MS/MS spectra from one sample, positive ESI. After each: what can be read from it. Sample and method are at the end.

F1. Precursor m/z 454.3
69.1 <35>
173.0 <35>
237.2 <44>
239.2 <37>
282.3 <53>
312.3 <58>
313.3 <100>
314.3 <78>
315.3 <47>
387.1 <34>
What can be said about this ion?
A weak lead: LPE 16:0, C21H44NO7P, [M+H]+. RT = 332 s

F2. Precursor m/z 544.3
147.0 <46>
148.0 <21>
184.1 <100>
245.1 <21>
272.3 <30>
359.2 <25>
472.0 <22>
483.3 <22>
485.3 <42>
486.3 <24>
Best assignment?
Tentative composition C28H51NO7P+. RT = 352 s

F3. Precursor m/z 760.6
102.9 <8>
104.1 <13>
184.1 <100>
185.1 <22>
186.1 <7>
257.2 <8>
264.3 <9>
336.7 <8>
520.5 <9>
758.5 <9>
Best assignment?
Tentative composition C42H83NO8P+. RT = 383 s

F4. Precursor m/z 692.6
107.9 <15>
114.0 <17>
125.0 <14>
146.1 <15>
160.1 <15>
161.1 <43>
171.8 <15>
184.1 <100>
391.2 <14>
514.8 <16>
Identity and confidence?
Tentative composition C38H79NO7P+. RT = 610 s

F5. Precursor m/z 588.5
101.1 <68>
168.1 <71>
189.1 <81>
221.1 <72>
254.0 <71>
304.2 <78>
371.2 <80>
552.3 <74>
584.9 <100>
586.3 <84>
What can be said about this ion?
Tentative composition C36H71NNaO3+. Another ion of the same compound would help confirm this. RT = 724 s

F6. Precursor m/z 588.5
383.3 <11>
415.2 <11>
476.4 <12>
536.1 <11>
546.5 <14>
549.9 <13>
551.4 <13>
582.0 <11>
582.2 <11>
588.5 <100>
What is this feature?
Tentative composition C36H71NNaO3+. Another ion of the same compound would help confirm this. RT = 726 s

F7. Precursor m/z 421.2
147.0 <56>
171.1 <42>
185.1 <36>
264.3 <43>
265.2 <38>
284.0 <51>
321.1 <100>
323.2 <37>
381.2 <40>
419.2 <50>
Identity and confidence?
[M+Na]+ of C18H39O7P; best candidate, uncertain: Tri(butoxyethyl)phosphate, CCCCOCCOP(=O)(OCCOCCCC)OCCOCCCC. RT = 741 s

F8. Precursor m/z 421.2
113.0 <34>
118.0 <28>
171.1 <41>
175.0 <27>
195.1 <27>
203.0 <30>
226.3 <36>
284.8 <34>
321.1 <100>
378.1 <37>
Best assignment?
Tentative composition C18H39NaO7P+. RT = 743 s

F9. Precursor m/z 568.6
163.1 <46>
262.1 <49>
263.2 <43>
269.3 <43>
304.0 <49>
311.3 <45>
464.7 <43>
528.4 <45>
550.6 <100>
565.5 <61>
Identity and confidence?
Tentative composition C36H74NO3+. RT = 767 s

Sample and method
Species: Homo sapiens
MS platform: maXis
Study design: Longitudinal sputum from cystic fibrosis patients was profiled by LC-MS/MS to see how pulmonary exacerbation, treatment and recovery change the sputum metabolome. Samples come from several patients, with one patient followed in depth, including daily samples through treatment of one exacerbation.
Method: LC-MS/MS positive mode, maXis qTOF
Extract: ethyl acetate then methanol
Material: sputum
Clinical group: cystic fibrosis
Title: Longitudinal CF Sputum Through Exacerbation UPLC-MS/MS
